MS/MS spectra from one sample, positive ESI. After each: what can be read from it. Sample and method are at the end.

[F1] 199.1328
# TALL, above 30% of base peak
109.101 [C8H13+ (loss of C3H6O3)], 157.101, 199.133 [precursor]
# MEDIUM, 5-30%
79.054 [C6H7+], 81.070 [C6H9+], 83.086 [C6H11+], 91.054 [C7H7+], 93.070 [C7H9+], 95.086 [C7H11+], 107.086 [C8H11+ (loss of C3H8O3)], 111.080 [C7H11O+ (loss of C4H8O2)], 119.085 [C9H11+ (loss of C2H8O3)], 121.101 [C9H13+ (loss of C2H6O3)], 125.096 [C8H13O+ (loss of C3H6O2)], 143.086, 158.155, 171.117
# SHORT, below 5%
95.049 [C6H7O+], 97.101 [C7H13+], 105.070 [C8H9+ (loss of C3H10O3)], 181.086, 181.122 [C11H17O2+ (loss of H2O)]
Which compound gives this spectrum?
C11H19O3+; most likely C11H18O3 as [M+H]+. No structure assigned. (p = 0.89). RT 486 s.

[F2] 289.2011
# TALL, above 30% of base peak
83.086 [C6H11+], 101.060 [C5H9O2+], 111.044 [C6H7O2+], 129.055 [C6H9O3+], 147.065 [C6H11O4+], 253.180 [C15H25O3+ (loss of 2 H2O)]
# MEDIUM, 5-30%
81.070 [C6H9+], 83.049 [C5H7O+], 93.070 [C7H9+], 95.086 [C7H11+], 107.086 [C8H11+], 109.101 [C8H13+], 119.086 [C9H11+], 121.101 [C9H13+], 125.133 [C9H17+], 133.101 [C10H13+], 172.134, 217.159 [C15H21O+ (loss of H8O4)], 235.169 [C15H23O2+ (loss of 3 H2O)], 271.133, 271.169, 271.194
Best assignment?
Tentatively 6-(9-hydroxynonoxy)-6-oxohexanoic acid, O=C(O)CCCCC(=O)OCCCCCCCCCO or a related isomer (C15H28O5, [M+H]+). (p = 0.51). RT 489 s.
Chance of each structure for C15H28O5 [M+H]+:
- 0.37 6-(9-hydroxynonoxy)-6-oxohexanoic acid, O=C(O)CCCCC(=O)OCCCCCCCCCO
- 0.63 none of these

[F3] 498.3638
# TALL, above 30% of base peak
115.075 [C6H11O2+], 117.091 [C6H13O2+], 175.133 [C9H19O3+]
# MEDIUM, 5-30%
97.065 [C6H9O+], 99.081 [C6H11O+], 173.118 [C9H17O3+], 220.946, 233.174 [C12H25O4+]
# SHORT, below 5%
75.044, 81.070, 87.044, 93.070, 95.049 [C6H7O+], 101.096 [C6H13O+], 107.086, 109.065, 109.101, 119.086, 149.060 [C9H9O2+], 149.097, 151.075, 231.159 [C12H23O4+]
What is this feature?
C24H52NO9+; most likely C24H48O9 as [M+NH4]+. No structure assigned. (p = 0.90). RT 490 s.

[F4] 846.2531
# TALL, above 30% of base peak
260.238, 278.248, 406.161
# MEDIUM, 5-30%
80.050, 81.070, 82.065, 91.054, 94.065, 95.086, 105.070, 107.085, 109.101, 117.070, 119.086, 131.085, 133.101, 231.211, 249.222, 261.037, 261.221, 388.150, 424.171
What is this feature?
Small ions: 133.101 C10H13+, 131.085 C10H11+, 119.086 C9H11+, 117.070 C9H9+, 109.101 C8H13+, 107.085 C8H11+, 105.070 C8H9+, 95.086 C7H11+, 94.065 C6H8N+, 91.054 C7H7+, 82.065 C5H8N+, 81.070 C6H9+, 80.050 C5H6N+. Formula: undetermined. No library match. RT 491 s.

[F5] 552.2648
# TALL, above 30% of base peak
87.044 [C4H7O2+], 155.070 [C8H11O3+]
# MEDIUM, 5-30%
105.055 [C4H9O3+], 173.081 [C8H13O4+], 191.091 [C8H15O5+], 241.107 [C12H17O5+], 259.118 [C12H19O6+], 277.128 [C12H21O7+], 345.155 [C16H25O8+], 363.165 [C16H27O9+]
# SHORT, below 5%
81.070, 89.060, 99.044, 107.086, 109.065, 133.086, 133.101, 431.193, 449.202
What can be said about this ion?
Likely CC(O)CC(=O)OC(C)CC(=O)OC(C)CC(=O)OC(C)CC(=O)OC(C)CC(=O)OC(C)CC(=O)O (C24H38O13, [M+NH4]+). Likely class: Carboxylic acids and derivatives. (p = 0.76). RT 492 s.
Chance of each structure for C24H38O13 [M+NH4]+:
- 0.76 CC(O)CC(=O)OC(C)CC(=O)OC(C)CC(=O)OC(C)CC(=O)OC(C)CC(=O)OC(C)CC(=O)O
- 0.24 none of these

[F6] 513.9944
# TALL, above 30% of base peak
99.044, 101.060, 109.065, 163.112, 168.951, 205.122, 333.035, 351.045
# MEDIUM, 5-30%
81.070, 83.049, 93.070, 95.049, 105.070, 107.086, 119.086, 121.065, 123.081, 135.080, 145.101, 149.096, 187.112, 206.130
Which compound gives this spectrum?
Small ions: 163.112 C11H15O+, 149.096 C10H13O+, 145.101 C11H13+, 135.080 C9H11O+, 123.081 C8H11O+, 121.065 C8H9O+, 119.086 C9H11+, 109.065 C7H9O+, 107.086 C8H11+, 105.070 C8H9+, 101.060 C5H9O2+, 99.044 C5H7O2+, 95.049 C6H7O+, 93.070 C7H9+, 83.049 C5H7O+, 81.070 C6H9+. Formula: undetermined. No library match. RT 493 s.

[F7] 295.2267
# TALL, above 30% of base peak
93.070 [C7H9+], 107.086 [C8H11+], 115.112 [C7H15O+], 121.101 [C9H13+], 149.096 [C10H13O+], 174.157, 250.210, 277.217 [C18H29O2+ (loss of H2O)], 295.227 [precursor]
# MEDIUM, 5-30%
79.054 [C6H7+], 81.070 [C6H9+], 95.049 [C6H7O+], 95.086 [C7H11+], 99.080 [C6H11O+], 105.070 [C8H9+], 109.065 [C7H9O+], 109.101 [C8H13+], 116.115, 123.080 [C8H11O+], 131.086 [C10H11+], 151.112 [C10H15O+], 173.154 [C10H21O2+]
Which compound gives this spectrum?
C18H31O3+; most likely C18H30O3 as [M+H]+. No structure assigned. (p = 0.84). RT 493 s.

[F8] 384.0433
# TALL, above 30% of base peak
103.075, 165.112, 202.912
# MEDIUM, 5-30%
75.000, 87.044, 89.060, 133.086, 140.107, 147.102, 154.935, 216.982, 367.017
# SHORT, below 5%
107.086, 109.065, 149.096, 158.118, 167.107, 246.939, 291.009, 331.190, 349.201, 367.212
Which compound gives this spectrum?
Small ions: 165.112 C7H17O4+, 147.102 C7H15O3+, 140.107 C8H14NO+, 133.086 C6H13O3+, 103.075 C5H11O2+, 89.060 C4H9O2+, 87.044 C4H7O2+. Tentative formulas, best first: C14H20Cl2NO5S+, score 0.15. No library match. RT 495 s.

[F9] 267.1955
# TALL, above 30% of base peak
115.112 [C7H15O+], 116.115, 119.086 [C9H11+], 174.157, 189.164 [C14H21+ (loss of C2H6O3)], 207.174 [C14H23O+ (loss of C2H4O2)], 231.174 [C16H23O+ (loss of 2 H2O)], 249.185 [C16H25O2+ (loss of H2O)], 250.210
# MEDIUM, 5-30%
95.086 [C7H11+], 111.080 [C7H11O+], 117.091 [C6H13O2+], 118.094, 133.101 [C10H13+], 147.117 [C11H15+], 173.133 [C13H17+ (loss of C3H10O3)], 173.154 [C10H21O2+ (loss of C6H6O)], 177.073, 191.143 [C13H19O+ (loss of C3H8O2)], 200.156 [C15H20+•], 203.180 [C15H23+ (loss of CH2O2 + H2O)], 213.164 [C16H21+ (loss of 3 H2O)]
What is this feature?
C16H27O3+; most likely C16H26O3 as [M+H]+. No structure assigned. (p = 0.84). RT 496 s.

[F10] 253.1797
# TALL, above 30% of base peak
85.065 [C5H9O+], 107.086 [C8H11+], 159.117 [C12H15+ (loss of C3H10O3)], 197.081, 207.138 [C13H19O2+ (loss of C2H6O)], 235.169 [C15H23O2+ (loss of H2O)]
# MEDIUM, 5-30%
81.070 [C6H9+], 95.086 [C7H11+], 105.070 [C8H9+], 109.065 [C7H9O+], 119.086 [C9H11+], 121.101 [C9H13+], 127.075 [C7H11O2+], 133.101 [C10H13+], 135.117 [C10H15+], 169.086 [C9H13O3+ (loss of C6H12)], 173.133 [C13H17+ (loss of C2H8O3)], 179.070, 199.148 [C15H19+ (loss of 3 H2O)], 206.118, 217.159 [C15H21O+ (loss of 2 H2O)], 235.133
What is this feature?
C15H25O3+; most likely C15H24O3 as [M+H]+. No structure assigned. (p = 0.83). RT 497 s.

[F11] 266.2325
# TALL, above 30% of base peak
115.112 [C7H15O+], 117.091 [C6H13O2+], 173.154 [C10H21O2+ (loss of C3H11NO2)], 249.206 [C13H29O4+ (loss of NH3)]
# MEDIUM, 5-30%
97.101 [C7H13+], 101.096 [C6H13O+], 191.107, 231.138, 249.149
# SHORT, below 5%
99.081, 107.086, 125.060, 135.102, 173.096, 175.133, 203.143, 206.162, 207.138, 213.127, 221.154, 231.195, 248.172
Best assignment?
Tentatively Tri(propylene glycol) butyl ether, CCCCOCC(C)OCC(C)OCC(C)O (C13H28O4, [M+NH4]+). Likely class: Organooxygen compounds. (p = 0.70). RT 498 s.
Chance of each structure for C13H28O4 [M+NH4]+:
- 0.70 Tri(propylene glycol) butyl ether, CCCCOCC(C)OCC(C)OCC(C)O
- 0.08 3-[3-(3-butoxypropoxy)propoxy]propan-1-ol, CCCCOCCCOCCCOCCCO
- 0.22 none of these

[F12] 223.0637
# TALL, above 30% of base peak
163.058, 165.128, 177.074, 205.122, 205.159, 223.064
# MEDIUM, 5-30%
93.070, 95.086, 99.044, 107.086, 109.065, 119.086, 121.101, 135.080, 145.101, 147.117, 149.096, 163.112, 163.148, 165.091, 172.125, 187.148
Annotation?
Small ions: 135.080 C9H11O+, 119.086 C9H11+, 109.065 C7H9O+, 107.086 C8H11+, 99.044 C5H7O2+, 95.086 C7H11+, 93.070 C7H9+. Formula: undetermined. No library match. RT 499 s.

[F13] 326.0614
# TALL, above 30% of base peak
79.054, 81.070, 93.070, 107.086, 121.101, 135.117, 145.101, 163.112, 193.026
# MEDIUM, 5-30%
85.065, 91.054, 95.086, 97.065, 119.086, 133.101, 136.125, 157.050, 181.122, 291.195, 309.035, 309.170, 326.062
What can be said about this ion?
Losses from the precursor: NH3 to 309.035. Small ions: 157.050 C7H9O4+, 121.101 C9H13+, 119.086 C9H11+, 107.086 C8H11+, 97.065 C6H9O+, 95.086 C7H11+, 93.070 C7H9+, 91.054 C7H7+, 85.065 C5H9O+, 81.070 C6H9+, 79.054 C6H7+. Tentative formulas, best first: C15H17ClNO3S+, score 0.25. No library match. RT 505 s.

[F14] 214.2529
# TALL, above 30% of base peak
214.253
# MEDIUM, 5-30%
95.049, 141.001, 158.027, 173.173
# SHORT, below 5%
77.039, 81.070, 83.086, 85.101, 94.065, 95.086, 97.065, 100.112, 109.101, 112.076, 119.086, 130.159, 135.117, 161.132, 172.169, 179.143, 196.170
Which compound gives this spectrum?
Tentative composition C14H32N+. RT 511 s.

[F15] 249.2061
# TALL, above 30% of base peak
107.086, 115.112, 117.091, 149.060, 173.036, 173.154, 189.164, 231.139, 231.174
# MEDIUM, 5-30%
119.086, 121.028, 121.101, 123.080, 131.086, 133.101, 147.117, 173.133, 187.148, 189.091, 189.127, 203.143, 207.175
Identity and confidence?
C13H29O4+; most likely C13H28O4 as [M+H]+. No structure assigned. RT 512 s.

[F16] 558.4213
# TALL, above 30% of base peak
117.091 [C6H13O2+], 175.133 [C9H19O3+]
# MEDIUM, 5-30%
115.075 [C6H11O2+], 233.175 [C12H25O4+]
# SHORT, below 5%
81.070, 97.065, 99.080, 101.096, 157.122, 159.138, 173.117, 251.186, 291.217, 309.228, 367.269, 447.345, 541.392
Annotation?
Tentatively PPG (9), CC(O)COC(C)COC(C)COC(C)COC(C)COC(C)COC(C)COC(C)COC(C)CO (C27H56O10, [M+NH4]+). Likely class: Organooxygen compounds. (p = 0.67). RT 512 s.
Chance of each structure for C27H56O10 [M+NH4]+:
- 0.67 PPG (9), CC(O)COC(C)COC(C)COC(C)COC(C)COC(C)COC(C)COC(C)COC(C)CO
- 0.33 none of these

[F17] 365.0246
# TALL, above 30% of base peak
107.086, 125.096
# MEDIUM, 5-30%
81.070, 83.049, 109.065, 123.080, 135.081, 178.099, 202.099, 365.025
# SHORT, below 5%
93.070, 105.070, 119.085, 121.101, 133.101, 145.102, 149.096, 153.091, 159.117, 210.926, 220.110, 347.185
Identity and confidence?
Small ions: 135.081 C9H11O+, 125.096 C8H13O+, 123.080 C8H11O+, 109.065 C7H9O+, 107.086 C8H11+, 83.049 C5H7O+, 81.070 C6H9+. Tentative formulas, best first: C14H14BrN4O3+, score 0.19; C17H14ClO5S+, score 0.09. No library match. RT 513 s.

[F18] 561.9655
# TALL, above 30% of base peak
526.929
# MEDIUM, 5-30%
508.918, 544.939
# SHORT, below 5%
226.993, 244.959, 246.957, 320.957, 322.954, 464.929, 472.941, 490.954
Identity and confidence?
Likely inorganic or metal-containing ion. (p = 0.80). RT 516 s.

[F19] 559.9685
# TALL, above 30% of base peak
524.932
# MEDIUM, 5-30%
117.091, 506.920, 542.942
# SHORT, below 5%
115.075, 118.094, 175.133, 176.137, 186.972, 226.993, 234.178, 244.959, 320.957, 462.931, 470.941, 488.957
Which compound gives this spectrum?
Likely inorganic or metal-containing ion. (p = 0.80). RT 517 s.

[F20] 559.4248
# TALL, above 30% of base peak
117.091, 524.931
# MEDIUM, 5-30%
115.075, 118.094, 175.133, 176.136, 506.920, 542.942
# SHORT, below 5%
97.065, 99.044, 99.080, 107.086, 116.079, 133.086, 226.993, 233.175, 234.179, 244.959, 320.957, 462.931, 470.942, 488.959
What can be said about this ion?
Tentative composition C27H60NO10+. What was isolated is the M+1 isotope of that ion. RT 519 s.

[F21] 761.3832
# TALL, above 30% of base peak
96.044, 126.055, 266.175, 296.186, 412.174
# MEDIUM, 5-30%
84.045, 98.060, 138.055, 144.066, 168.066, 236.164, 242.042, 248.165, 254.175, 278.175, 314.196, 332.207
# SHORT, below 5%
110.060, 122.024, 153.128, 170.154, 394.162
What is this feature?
Small ions: 168.066 C8H10NO3+, 144.066 C6H10NO3+, 138.055 C7H8NO2+, 126.055 C6H8NO2+, 98.060 C5H8NO+, 96.044 C5H6NO+, 84.045 C4H6NO+. Formula: undetermined. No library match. RT 520 s.

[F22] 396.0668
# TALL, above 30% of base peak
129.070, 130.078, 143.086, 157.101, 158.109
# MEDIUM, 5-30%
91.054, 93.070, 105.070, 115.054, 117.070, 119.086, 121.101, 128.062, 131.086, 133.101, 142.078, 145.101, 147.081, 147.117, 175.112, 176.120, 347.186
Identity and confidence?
Small ions: 157.101 C12H13+, 147.117 C11H15+, 145.101 C11H13+, 143.086 C11H11+, 133.101 C10H13+, 131.086 C10H11+, 129.070 C10H9+, 121.101 C9H13+, 119.086 C9H11+, 117.070 C9H9+, 115.054 C9H7+, 105.070 C8H9+, 93.070 C7H9+, 91.054 C7H7+. Commonly read as 91.054 (benzyl or tropylium), though other structures fit. Tentative formulas, best first: C11H20NNaO11P+, score 0.15; C18H19ClNO5S+, score 0.12. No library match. RT 522 s.

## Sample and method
Source given for the study: environmental samples
Acquired on: Q Exactive
Study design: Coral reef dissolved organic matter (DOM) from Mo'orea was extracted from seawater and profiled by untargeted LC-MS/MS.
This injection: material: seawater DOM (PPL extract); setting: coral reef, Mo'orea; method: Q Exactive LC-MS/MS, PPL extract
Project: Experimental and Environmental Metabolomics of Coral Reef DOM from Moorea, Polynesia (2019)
